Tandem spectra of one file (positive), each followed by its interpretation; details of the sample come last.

{"spectrum": 1, "precursor_mz": 900.6881, "peakList": [[86.0974,6],[184.0732,117,"C5H15NO4P+"],[717.6125,6],[813.5792,21,"C49H82O7P+ loss of C5H13N"],[813.6827,6],[840.5872,9],[841.5997,18],[900.6826,1000,"C54H95NO7P+ (precursor)"]]}
Assignment: C54H95NO7P+; most likely C54H94NO7P as [M+H]+. No structure assigned. RT 482 s.

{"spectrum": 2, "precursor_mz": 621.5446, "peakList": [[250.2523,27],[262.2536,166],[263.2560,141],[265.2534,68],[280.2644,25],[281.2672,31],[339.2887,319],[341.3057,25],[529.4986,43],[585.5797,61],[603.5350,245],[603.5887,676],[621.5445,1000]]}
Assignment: Ion formula probably C39H73O5+. RT 486 s.

{"spectrum": 3, "precursor_mz": 754.5761, "peakList": [[271.2428,13],[294.3163,14],[363.2890,425,"C23H39O3+"],[383.1419,13],[392.2917,197,"C20H43NO4P+"],[439.2028,42],[486.2937,20],[495.2679,80],[551.3278,25],[613.5539,112,"C41H73O3+ loss of C2H8NO4P"],[754.5740,1000,"C43H81NO7P+ (precursor)"]]}
Assignment: A weak lead: PE O-38:4, C43H80NO7P, [M+H]+. RT 456 s.

{"spectrum": 4, "precursor_mz": 781.6194, "peakList": [[184.0726,14],[579.5318,43],[598.5519,149],[640.5750,21],[722.5450,259,"C40H78NNaO6P+ loss of C3H9N"],[781.6179,1000,"C43H87N2NaO6P+ (precursor)"]]}
Assignment: C43H87N2NaO6P+; most likely C43H87N2O6P as [M+Na]+. No structure assigned. Class: Sphingolipids. RT 440 s.

{"spectrum": 5, "precursor_mz": 835.6663, "peakList": [[652.6003,144],[776.5935,270,"C44H84NNaO6P+ loss of C3H9N"],[832.9714,8],[835.6666,1000,"C47H93N2NaO6P+ (precursor)"]]}
Assignment: Probably SM 42:2;O2, C47H93N2O6P, as [M+Na]+. RT 484 s.

{"spectrum": 6, "precursor_mz": 778.5766, "peakList": [[294.3159,15],[361.2741,55,"C23H37O3+"],[387.2891,407,"C25H39O3+"],[392.2917,173,"C20H43NO4P+"],[418.3077,40],[510.2983,17,"C27H45NO6P+"],[637.5549,82,"C43H73O3+ loss of C2H8NO4P"],[760.5625,20,"C45H79NO6P+ loss of H2O"],[778.5748,1000,"C45H81NO7P+ (precursor)"]]}
Assignment: A weak lead: PE O-40:6, C45H80NO7P, [M+H]+. RT 443 s.

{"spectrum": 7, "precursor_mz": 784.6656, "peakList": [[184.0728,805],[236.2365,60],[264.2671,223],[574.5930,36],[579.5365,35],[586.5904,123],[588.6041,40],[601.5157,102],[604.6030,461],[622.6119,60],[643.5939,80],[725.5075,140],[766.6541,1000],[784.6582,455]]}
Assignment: Precursor loses H2O to 766.6541, C6H12O6 to 604.6030. Formula: undetermined. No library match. RT 477 s.

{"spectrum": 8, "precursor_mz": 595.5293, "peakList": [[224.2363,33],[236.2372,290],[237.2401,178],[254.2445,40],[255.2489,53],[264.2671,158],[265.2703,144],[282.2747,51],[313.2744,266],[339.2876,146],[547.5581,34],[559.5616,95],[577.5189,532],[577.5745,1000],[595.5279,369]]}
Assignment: Ion formula probably C37H71O5+. Some main peaks are unassigned, so the spectrum may be mixed. RT 481 s.

{"spectrum": 9, "precursor_mz": 794.5986, "peakList": [[146.9828,8],[184.0732,88],[589.5544,15],[605.5521,5],[611.5056,6],[611.5351,15,"C39H72NaO3+ loss of C5H14NO4P"],[611.6169,10],[735.5323,118,"C41H77NaO7P+ loss of C3H9N"],[735.6082,25],[792.0610,7],[794.6061,1000,"C44H86NNaO7P+ (precursor)"]]}
Assignment: A weak lead: PC O-36:2, C44H86NO7P, [M+Na]+. Another ion of the same compound would help confirm this. RT 465 s.

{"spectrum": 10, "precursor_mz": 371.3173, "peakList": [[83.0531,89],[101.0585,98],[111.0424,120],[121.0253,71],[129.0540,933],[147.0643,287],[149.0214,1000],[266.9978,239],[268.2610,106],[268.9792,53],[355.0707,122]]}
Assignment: C22H43O4+; most likely C22H42O4 as [M+H]+. No structure assigned. RT 468 s.

{"spectrum": 11, "precursor_mz": 834.5996, "peakList": [[86.0968,7,"C5H12N+"],[146.9810,7],[184.0731,104,"C5H15NO4P+"],[198.0892,5,"C6H17NO4P+"],[629.5466,16,"C41H73O4+"],[630.6174,8,"C42H80NO2+"],[651.5287,51],[651.5901,49,"C41H79O5+ loss of C7H6NO3P"],[652.6132,9],[672.6305,7,"C44H82NO3+ loss of C4H3O5P"],[763.6345,7],[775.5246,93,"C45H76O8P+ loss of C3H9N"],[775.5786,48],[776.5977,19,"C46H83NO6P+ loss of C2H2O2"],[834.6008,1000,"C48H85NO8P+ (precursor)"]]}
Assignment: C48H85NO8P+; most likely C48H84NO8P as [M+H]+. No structure assigned. Class: Glycerophospholipids. This scan alone may not settle the call. RT 466 s.

{"spectrum": 12, "precursor_mz": 806.5656, "peakList": [[184.0732,115,"C5H15NO4P+"],[385.2756,15],[386.2781,30],[387.2780,9],[389.3039,13,"C25H41O3+"],[420.3232,8],[421.3255,7],[422.3261,6,"C25H44NO4+"],[586.5883,7,"C40H76NO+"],[599.6170,6],[604.5989,9,"C40H78NO2+"],[623.5008,25],[623.6167,16],[665.5800,20],[747.4935,50,"C43H72O8P+ loss of C3H9N"],[747.5191,5],[747.6110,17],[748.6251,22],[777.1058,15],[777.6082,15],[804.0437,11],[804.5320,9],[806.5704,1000,"C46H81NO8P+ (precursor)"]]}
Assignment: A weak lead: PC 38:6, C46H80NO8P, [M+H]+. This scan alone may not settle the call. RT 466 s.

{"spectrum": 13, "precursor_mz": 781.6180, "peakList": [[146.9837,92,"C4H4O4P+"],[184.0725,327],[185.0771,51],[362.2783,34],[389.3049,702],[390.3065,1000],[392.2910,404],[393.2946,296],[512.3131,107,"C25H48NNaO6P+"],[513.3175,53],[576.5112,94],[597.4858,38],[598.4857,322],[598.5532,319],[640.5757,248],[721.4731,48],[722.4816,320],[722.5445,720,"C40H78NNaO6P+ loss of C3H9N"],[763.5824,81],[764.6478,43],[779.0768,55]]}
Assignment: Ion formula probably C43H87N2NaO6P+. Another ion of the same compound would help confirm this. RT 465 s.

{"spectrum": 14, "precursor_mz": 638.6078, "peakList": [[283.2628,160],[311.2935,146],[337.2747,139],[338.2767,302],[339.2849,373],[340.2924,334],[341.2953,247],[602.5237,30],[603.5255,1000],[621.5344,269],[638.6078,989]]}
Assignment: Ion formula probably C40H80NO4+. This scan alone may not settle the call. RT 458 s.

{"spectrum": 15, "precursor_mz": 728.5614, "peakList": [[294.3158,24],[337.2738,638,"C21H37O3+"],[339.2894,23],[392.2924,316],[460.2816,22],[587.5397,86,"C39H71O3+ loss of C2H8NO4P"],[710.5454,25],[728.5587,1000,"C41H79NO7P+ (precursor)"]]}
Assignment: A weak lead: PE O-36:3, C41H78NO7P, [M+H]+. RT 445 s.

{"spectrum": 16, "precursor_mz": 730.5755, "peakList": [[294.3158,19],[307.2974,17],[339.2891,554,"C21H39O3+"],[392.2924,267],[589.5548,67,"C39H73O3+ loss of C2H8NO4P"],[730.5749,1000,"C41H81NO7P+ (precursor)"]]}
Assignment: A weak lead: PE O-36:2, C41H80NO7P, [M+H]+. RT 468 s.

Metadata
Species: Homo sapiens
Preparation in this study: Serum lipid extraction.
Study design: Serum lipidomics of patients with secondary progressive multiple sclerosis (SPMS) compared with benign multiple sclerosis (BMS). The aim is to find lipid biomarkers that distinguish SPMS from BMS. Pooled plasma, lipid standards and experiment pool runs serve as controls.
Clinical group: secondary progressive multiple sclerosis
Method: LC-QTOF positive mode
Material: serum
Title: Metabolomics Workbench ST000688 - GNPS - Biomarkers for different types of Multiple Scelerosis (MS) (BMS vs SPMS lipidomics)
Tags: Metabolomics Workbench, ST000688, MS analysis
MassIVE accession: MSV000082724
